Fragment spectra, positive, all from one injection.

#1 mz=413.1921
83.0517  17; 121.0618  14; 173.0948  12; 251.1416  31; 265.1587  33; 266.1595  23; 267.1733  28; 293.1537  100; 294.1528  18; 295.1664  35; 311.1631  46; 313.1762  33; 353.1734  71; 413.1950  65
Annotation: Neutral losses: C2H4O2 to 353.1734, C6H10O5 to 251.1416. It comes off at 4.3 min.

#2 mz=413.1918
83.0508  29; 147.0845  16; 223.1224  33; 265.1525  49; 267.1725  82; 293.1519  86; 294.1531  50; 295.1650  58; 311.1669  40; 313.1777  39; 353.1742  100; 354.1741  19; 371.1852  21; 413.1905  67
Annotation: By mass alone: 83.0508 C5H7O+. It comes off at 4.3 min.

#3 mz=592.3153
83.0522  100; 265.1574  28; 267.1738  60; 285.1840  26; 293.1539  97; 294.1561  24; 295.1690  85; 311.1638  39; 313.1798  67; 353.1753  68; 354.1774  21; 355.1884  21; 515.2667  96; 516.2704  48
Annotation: C31H46NO10+; most likely C31H42O10 as [M+NH4]+. No structure assigned. This scan alone may not settle the call. It comes off at 4.4 min.
Fragment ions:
m/z 515.2667 C29H39O8+ (C2H7NO2 lost)
m/z 355.1884 C22H27O4+
m/z 353.1753 C22H25O4+
m/z 313.1798 C20H25O3+
m/z 311.1638 C20H23O3+
m/z 295.1690 C20H23O2+
m/z 293.1539 C20H21O2+
m/z 285.1840 C19H25O2+
m/z 267.1738 C19H23O+
m/z 265.1574 C19H21O+

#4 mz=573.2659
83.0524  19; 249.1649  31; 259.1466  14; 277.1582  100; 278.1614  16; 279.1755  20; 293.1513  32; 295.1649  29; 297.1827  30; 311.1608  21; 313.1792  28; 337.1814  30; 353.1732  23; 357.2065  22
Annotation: Ion formula probably C31H41O10+. This ion alone may not settle the call. It comes off at 4.4 min.
Fragment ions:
m/z 357.2065 C22H29O4+
m/z 353.1732 C22H25O4+
m/z 313.1792 C20H25O3+
m/z 311.1608 C20H23O3+
m/z 297.1827 C20H25O2+
m/z 293.1513 C20H21O2+
m/z 279.1755 C20H23O+
m/z 277.1582 C20H21O+
m/z 259.1466 C20H19+
m/z 249.1649 C19H21+

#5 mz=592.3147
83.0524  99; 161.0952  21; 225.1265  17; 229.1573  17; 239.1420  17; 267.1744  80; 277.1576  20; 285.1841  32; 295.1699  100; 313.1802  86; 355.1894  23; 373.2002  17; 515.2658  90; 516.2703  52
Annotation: C31H46NO10+; most likely C31H42O10 as [M+NH4]+. No structure assigned. This scan alone may not settle the call. It comes off at 4.4 min.
Fragment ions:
m/z 515.2658 C29H39O8+ (C2H7NO2 lost)
m/z 373.2002 C22H29O5+
m/z 355.1894 C22H27O4+
m/z 313.1802 C20H25O3+
m/z 295.1699 C20H23O2+
m/z 285.1841 C19H25O2+
m/z 277.1576 C20H21O+
m/z 267.1744 C19H23O+
m/z 239.1420 C17H19O+
m/z 229.1573 C16H21O+
m/z 225.1265 C16H17O+
m/z 161.0952 C11H13O+

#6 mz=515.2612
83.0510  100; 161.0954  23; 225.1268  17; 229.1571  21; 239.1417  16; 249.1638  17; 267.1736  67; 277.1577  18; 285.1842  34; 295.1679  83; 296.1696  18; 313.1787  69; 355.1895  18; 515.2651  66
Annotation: Ion formula probably C29H39O8+. Likely class: Prenol lipids. It comes off at 4.4 min.
Fragment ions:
m/z 515.2651 C29H39O8+ (precursor)
m/z 355.1895 C22H27O4+
m/z 313.1787 C20H25O3+
m/z 295.1679 C20H23O2+
m/z 285.1842 C19H25O2+
m/z 277.1577 C20H21O+
m/z 267.1736 C19H23O+
m/z 249.1638 C19H21+
m/z 239.1417 C17H19O+
m/z 229.1571 C16H21O+
m/z 225.1268 C16H17O+
m/z 161.0954 C11H13O+

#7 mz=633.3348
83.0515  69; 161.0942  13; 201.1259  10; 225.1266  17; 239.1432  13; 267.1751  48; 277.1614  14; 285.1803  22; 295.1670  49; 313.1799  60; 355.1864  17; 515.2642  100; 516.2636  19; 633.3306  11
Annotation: Ion formula probably C33H49N2O10+. This ion alone may not settle the call. It comes off at 4.4 min.
Fragment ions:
m/z 633.3306 C33H49N2O10+ (precursor)
m/z 516.2636 C28H38NO8+
m/z 313.1799 C20H25O3+
m/z 285.1803 C14H25N2O4+
m/z 267.1751 C19H23O+
m/z 239.1432 C17H19O+
m/z 225.1266 C16H17O+
m/z 201.1259 C14H17O+
m/z 161.0942 C11H13O+

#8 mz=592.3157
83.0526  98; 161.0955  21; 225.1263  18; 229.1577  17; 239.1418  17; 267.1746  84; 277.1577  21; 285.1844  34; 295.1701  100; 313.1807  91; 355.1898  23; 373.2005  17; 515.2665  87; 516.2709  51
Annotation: C31H46NO10+; most likely C31H42O10 as [M+NH4]+. No structure assigned. This scan alone may not settle the call. It comes off at 4.4 min.
Fragment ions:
m/z 515.2665 C29H39O8+ (C2H7NO2 lost)
m/z 373.2005 C22H29O5+
m/z 355.1898 C22H27O4+
m/z 313.1807 C20H25O3+
m/z 295.1701 C20H23O2+
m/z 285.1844 C19H25O2+
m/z 277.1577 C20H21O+
m/z 267.1746 C19H23O+
m/z 239.1418 C17H19O+
m/z 229.1577 C16H21O+
m/z 225.1263 C16H17O+
m/z 161.0955 C11H13O+

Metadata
Source given for the study: eudicotyledons
Instrument: Maxis II q-TOF
Preparation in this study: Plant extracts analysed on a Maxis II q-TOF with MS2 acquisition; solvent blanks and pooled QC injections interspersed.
Data set: Various plant parts
Tags: Euphorbia, LC-MS
